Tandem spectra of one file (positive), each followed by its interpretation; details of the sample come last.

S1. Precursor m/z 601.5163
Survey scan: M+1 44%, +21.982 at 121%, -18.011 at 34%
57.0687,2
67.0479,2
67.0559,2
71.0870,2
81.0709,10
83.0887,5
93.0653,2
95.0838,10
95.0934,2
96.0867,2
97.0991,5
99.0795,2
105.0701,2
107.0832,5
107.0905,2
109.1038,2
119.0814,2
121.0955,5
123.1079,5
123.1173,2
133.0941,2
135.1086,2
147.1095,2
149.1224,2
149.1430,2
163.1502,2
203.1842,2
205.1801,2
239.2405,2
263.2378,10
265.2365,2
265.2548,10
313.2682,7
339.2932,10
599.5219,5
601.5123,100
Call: Ion formula probably C39H69O4+. Eluted at 147 s.

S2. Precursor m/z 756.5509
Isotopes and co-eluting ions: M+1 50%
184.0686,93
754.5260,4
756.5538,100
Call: The ion is C42H79NO8P+. This scan alone may not settle the call. Eluted at 144 s.

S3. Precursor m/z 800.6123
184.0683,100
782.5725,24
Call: The ion is C45H87NO8P+. This scan alone may not settle the call. Eluted at 142 s.

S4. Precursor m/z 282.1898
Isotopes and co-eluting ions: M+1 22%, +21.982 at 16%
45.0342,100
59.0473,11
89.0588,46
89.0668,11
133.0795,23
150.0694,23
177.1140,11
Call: Ion formula probably C12H28NO6+. This scan alone may not settle the call. Eluted at 145 s.
Candidates for C12H24O6 [M+NH4]+, with the chance of each: 18-Crown-6, C1COCCOCCOCCOCCOCCO1 (30%) | not listed (70%)
Peak assignments: 45.0342 = C2H5O+ | 89.0588 = C4H9O2+

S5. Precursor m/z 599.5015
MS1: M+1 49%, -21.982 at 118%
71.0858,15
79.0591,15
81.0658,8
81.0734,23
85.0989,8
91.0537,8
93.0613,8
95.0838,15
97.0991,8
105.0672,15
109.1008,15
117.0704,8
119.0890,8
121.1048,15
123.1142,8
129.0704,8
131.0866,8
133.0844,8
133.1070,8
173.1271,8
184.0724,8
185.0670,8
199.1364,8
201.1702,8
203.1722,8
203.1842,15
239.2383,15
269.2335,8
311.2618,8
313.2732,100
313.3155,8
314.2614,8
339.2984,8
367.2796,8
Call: Ion formula probably C37H68NaO4+. Another ion of the same compound would help confirm this. Eluted at 147 s.
Peak assignments: 71.0858 = C5H11+ | 91.0537 = C7H7+ | 109.1008 = C8H13+ | 117.0704 = C9H9+ | 129.0704 = C10H9+ | 239.2383 = C16H31O+ | 313.2732 = C19H37O3+ | 367.2796 = C20H40NaO4+

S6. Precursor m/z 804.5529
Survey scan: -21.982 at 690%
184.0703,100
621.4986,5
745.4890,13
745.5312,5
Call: The ion is C46H79NO8P+. This scan alone may not settle the call. Eluted at 141 s.

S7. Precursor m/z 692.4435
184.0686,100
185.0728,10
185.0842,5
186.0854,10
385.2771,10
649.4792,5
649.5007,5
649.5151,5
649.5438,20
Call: Ion formula probably C35H67NO10P+. This scan alone may not settle the call. Much of the strong signal is not assigned to this ion. The spectrum may be mixed. Eluted at 144 s.

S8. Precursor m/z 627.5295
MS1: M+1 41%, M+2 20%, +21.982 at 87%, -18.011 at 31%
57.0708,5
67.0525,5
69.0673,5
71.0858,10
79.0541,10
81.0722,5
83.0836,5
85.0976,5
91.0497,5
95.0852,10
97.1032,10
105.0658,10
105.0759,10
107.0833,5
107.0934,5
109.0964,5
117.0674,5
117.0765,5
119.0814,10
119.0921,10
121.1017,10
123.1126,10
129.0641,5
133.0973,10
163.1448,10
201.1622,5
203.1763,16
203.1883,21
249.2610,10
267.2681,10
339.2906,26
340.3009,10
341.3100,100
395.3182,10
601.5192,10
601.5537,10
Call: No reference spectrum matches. Formula: undetermined. Fragments with one fitting formula: 121.1017 C9H13+, 95.0852 C7H11+, 79.0541 C6H7+, 71.0858 C5H11+, 57.0708 C4H9+. Eluted at 145 s.

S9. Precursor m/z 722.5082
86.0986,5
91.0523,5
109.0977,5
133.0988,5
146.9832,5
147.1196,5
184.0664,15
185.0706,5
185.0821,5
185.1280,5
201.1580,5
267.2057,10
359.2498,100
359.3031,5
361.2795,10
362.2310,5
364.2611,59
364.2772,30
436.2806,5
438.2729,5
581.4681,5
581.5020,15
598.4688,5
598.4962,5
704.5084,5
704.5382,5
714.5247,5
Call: Likely the lipid PE O-34:3 (C39H74NO7P, [M+Na]+). Another ion of the same compound would help confirm this. Eluted at 143 s.
Peak assignments: 146.9832 = C4H4O4P+

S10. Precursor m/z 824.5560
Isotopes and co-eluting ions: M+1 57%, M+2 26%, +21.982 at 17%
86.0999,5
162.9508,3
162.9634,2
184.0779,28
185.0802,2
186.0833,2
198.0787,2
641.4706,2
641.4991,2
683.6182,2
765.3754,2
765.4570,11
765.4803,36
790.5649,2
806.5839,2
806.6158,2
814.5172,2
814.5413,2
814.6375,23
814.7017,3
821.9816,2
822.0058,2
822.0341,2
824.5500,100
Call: Likely the lipid PC 36:2 (C44H84NO8P, [M+K]+). Another ion of the same compound would help confirm this. Eluted at 143 s.
Peak assignments: 765.4803 = C41H75KO8P+ (C3H9N lost) | 824.5500 = precursor

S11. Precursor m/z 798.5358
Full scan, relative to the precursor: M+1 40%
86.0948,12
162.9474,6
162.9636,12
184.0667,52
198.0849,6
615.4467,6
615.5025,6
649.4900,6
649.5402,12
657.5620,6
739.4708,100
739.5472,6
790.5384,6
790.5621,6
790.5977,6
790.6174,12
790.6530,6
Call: Likely the lipid PC 34:1 (C42H82NO8P, [M+K]+). This scan alone may not settle the call. Eluted at 145 s.
Peak assignments: 739.4708 = C39H73KO8P+ (C3H9N lost)

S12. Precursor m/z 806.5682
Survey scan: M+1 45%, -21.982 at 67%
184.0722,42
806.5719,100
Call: Ion C46H81NO8P+, likely [M+H]+ of C46H80NO8P; structure open. This scan alone may not settle the call. Eluted at 142 s.
Peak assignments: 184.0722 = C5H15NO4P+ | 806.5719 = precursor

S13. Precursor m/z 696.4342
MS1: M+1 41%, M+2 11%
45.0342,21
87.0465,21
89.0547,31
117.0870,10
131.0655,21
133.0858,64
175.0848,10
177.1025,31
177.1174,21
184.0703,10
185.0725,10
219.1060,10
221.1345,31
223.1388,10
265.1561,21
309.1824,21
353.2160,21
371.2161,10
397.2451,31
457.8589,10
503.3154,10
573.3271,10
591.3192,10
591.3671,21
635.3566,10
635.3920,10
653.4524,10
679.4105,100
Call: Ion formula probably C30H66NO16+. This scan alone may not settle the call. Eluted at 142 s.

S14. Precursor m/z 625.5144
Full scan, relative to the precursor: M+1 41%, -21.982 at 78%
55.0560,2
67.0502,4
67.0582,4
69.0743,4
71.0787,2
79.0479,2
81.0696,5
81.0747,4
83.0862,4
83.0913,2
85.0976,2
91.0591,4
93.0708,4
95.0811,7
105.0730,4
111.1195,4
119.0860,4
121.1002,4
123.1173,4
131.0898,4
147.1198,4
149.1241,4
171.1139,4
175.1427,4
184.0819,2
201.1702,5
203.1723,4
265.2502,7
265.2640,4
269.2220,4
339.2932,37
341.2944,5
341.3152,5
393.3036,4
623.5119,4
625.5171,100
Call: Ion formula probably C39H70NaO4+. Another ion of the same compound would help confirm this. Eluted at 146 s.

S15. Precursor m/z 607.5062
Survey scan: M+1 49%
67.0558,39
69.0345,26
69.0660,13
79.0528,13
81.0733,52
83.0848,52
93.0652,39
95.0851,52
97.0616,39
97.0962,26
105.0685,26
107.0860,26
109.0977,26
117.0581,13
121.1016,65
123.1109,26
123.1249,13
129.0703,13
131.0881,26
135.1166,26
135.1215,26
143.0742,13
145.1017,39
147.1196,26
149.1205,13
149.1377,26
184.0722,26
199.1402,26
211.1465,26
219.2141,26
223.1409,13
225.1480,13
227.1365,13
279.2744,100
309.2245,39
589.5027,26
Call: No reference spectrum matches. Formula: undetermined. Fragments with one fitting formula: 145.1017 C11H13+, 135.1166 C10H15+, 129.0703 C10H9+, 121.1016 C9H13+, 107.0860 C8H11+, 95.0851 C7H11+, 83.0848 C6H11+, 69.0345 C4H5O+. Eluted at 142 s.

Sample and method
Organism: Homo sapiens
MS platform: ABI Sciex 6600 TripleTOF
This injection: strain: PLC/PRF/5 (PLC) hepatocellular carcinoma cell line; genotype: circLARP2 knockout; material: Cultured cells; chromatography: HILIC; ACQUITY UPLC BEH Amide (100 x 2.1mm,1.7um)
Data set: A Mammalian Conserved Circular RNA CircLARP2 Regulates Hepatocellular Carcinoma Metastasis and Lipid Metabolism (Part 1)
